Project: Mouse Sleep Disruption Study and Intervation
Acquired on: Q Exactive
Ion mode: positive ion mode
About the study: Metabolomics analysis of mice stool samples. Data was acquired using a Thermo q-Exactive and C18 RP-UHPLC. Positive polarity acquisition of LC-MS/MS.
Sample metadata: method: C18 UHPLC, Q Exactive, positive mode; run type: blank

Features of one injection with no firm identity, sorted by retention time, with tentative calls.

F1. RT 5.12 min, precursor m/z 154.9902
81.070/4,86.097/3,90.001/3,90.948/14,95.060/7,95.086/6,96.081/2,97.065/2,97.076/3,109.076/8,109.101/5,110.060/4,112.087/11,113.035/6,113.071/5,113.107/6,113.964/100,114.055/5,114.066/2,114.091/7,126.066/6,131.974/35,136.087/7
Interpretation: Reads as iron adduct ion (FeC4H7N2O+).

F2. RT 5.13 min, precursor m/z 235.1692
88.021/4,89.060/17,105.034/14 [C7H5O+],107.967/5,124.087/4,145.123/3 [C8H17O2+],156.115/2,163.132/3,173.006/3,176.080/3,177.055/12,179.107/21 [C11H15O2+],219.195/3,235.169/100 [C15H23O2+ precursor]
Interpretation: C15H23O2+; most likely C15H22O2 as [M+H]+. No structure assigned.
Ranked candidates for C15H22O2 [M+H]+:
  3,5-Ditert-butyl-4-hydroxybenzaldehyde, CC(C)(C)c1cc(C=O)cc(C(C)(C)C)c1O: 13%
  1,2-dimethoxy-3,5-dimethyl-4-(3-methylbut-2-enyl)benzene, COc1cc(C)c(CC=C(C)C)c(C)c1OC: 3%
  not listed: 84%

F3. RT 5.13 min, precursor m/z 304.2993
90.977/7,91.054/47 [C7H7+],92.057/3,212.237/27 [C14H30N+],213.241/5,304.299/100 [C21H38N+ precursor]
Interpretation: Likely Benzododecinium, CCCCCCCCCCCC[N+](C)(C)Cc1ccccc1 or a close isomer (C21H38N, [M]+). Class: Benzene and substituted derivatives.
Ranked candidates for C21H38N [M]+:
  Benzododecinium, CCCCCCCCCCCC[N+](C)(C)Cc1ccccc1: 79%
  not listed: 21%

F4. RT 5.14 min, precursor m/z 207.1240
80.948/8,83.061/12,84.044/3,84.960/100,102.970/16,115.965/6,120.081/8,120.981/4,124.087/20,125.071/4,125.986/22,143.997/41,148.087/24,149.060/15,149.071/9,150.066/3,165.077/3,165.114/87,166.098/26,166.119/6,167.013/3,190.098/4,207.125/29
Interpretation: Ion formula C10H15N4O+; adduct and structure open.
